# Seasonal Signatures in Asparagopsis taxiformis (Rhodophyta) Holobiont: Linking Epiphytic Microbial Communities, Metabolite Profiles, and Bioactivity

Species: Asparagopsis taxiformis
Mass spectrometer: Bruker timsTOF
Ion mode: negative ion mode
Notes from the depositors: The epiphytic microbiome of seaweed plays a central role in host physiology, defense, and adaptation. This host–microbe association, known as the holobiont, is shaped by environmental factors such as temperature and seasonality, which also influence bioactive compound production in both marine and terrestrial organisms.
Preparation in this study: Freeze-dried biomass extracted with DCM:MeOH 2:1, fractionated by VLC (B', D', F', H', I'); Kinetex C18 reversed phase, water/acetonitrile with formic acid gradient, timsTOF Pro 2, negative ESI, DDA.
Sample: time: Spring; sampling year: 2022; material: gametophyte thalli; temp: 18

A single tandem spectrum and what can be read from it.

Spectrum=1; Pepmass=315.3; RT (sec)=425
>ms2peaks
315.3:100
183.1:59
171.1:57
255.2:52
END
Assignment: Tentative composition C18H35O4-. Another ion of the same compound would help confirm this.
